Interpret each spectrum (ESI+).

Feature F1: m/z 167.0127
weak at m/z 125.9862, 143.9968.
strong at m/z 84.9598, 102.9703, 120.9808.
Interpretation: Likely inorganic or metal-containing ion. Estimated probability 0.80. Elutes at 2.5 min.

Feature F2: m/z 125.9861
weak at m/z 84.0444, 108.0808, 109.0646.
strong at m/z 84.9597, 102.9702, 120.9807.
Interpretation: Reads as calcium adduct ion (CaC3H4NO2+). Estimated probability 0.65. Elutes at 1.8 min.

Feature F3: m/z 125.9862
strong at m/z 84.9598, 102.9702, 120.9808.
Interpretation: Reads as calcium adduct ion (CaC3H4NO2+). Estimated probability 0.65. Elutes at 2.6 min.

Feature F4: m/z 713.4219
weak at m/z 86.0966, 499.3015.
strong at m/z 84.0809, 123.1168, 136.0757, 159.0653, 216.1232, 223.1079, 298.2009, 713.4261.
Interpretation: Formula candidates: C36H61N2O12+ (100% of fragment height). Small ions: 159.0653 C7H11O4+, 136.0757 C8H10NO+, 123.1168 C9H15+, 86.0966 C5H12N+, 84.0809 C5H10N+. Elutes at 2.5 min.

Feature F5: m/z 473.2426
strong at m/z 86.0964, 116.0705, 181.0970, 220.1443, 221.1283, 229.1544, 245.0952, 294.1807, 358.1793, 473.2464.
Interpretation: Formula candidates: C21H37N4O6S+ (97% of fragment height). Small ions: 116.0705 C5H10NO2+, 86.0964 C5H12N+. Elutes at 1.8 min.

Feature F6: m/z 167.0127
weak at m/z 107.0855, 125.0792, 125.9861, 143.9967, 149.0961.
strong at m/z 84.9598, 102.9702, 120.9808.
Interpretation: Likely inorganic or metal-containing ion. Estimated probability 0.80. Elutes at 2.2 min.

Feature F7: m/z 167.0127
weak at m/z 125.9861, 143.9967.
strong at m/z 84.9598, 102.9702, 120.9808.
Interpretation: Likely inorganic or metal-containing ion. Estimated probability 0.80. Elutes at 2.6 min.

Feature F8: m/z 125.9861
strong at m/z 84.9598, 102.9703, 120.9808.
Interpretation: Reads as calcium adduct ion (CaC3H4NO2+). Estimated probability 0.65. Elutes at 2.2 min.

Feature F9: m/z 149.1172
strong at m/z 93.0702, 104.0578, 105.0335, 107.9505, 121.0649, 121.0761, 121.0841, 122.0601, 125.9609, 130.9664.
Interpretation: The ion is C7H17O3+. This scan alone may not settle the call. Elutes at 1.6 min.

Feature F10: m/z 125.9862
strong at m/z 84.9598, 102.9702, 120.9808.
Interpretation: Reads as calcium adduct ion (CaC3H4NO2+). Estimated probability 0.65. Elutes at 2.0 min.

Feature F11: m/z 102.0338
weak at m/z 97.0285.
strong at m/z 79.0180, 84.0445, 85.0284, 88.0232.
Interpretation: Unknown. Elutes at 2.6 min.

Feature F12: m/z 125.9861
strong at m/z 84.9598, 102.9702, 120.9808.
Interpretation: Reads as calcium adduct ion (CaC3H4NO2+). Estimated probability 0.65. Elutes at 2.5 min.

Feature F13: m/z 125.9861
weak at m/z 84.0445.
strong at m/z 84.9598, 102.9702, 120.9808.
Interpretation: Reads as calcium adduct ion (CaC3H4NO2+). Estimated probability 0.65. Elutes at 1.7 min.

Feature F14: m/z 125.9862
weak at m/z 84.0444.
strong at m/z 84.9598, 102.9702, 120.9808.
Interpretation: Reads as calcium adduct ion (CaC3H4NO2+). Estimated probability 0.65. Elutes at 1.9 min.

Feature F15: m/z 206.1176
weak at m/z 116.0531, 132.0808, 160.0758 [C10H10NO+ loss of C2H6O], 176.1070 [C11H14NO+ loss of CH2O], 188.1070 [C12H14NO+ loss of H2O], 201.0047.
strong at m/z 99.0441 [C5H7O2+ loss of C7H9N], 108.0807 [C7H10N+ loss of C5H6O2], 206.1163 [C12H16NO2+ precursor].
Interpretation: [M+H]+ of C12H15NO2; best candidate, uncertain: 1-(2,3-Dihydro-1H-pyrrolizin-5-yl)-1,4-pentanedione, CC(=O)CCC(=O)c1ccc2n1CCC2. Estimated probability 0.58. Elutes at 2.4 min.
Chance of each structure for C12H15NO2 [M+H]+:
1-(2,3-Dihydro-1H-pyrrolizin-5-yl)-1,4-pentanedione, CC(=O)CCC(=O)c1ccc2n1CCC2 (0.58)
N-(4-methylphenyl)-4-oxopentanamide, CC(=O)CCC(=O)Nc1ccc(C)cc1 (0.06)
other (0.36)

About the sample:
Source: Homo sapiens
MS platform: Q Exactive
Sample: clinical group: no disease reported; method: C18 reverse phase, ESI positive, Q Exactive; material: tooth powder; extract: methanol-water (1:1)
Data set: phase2 1000 teeth
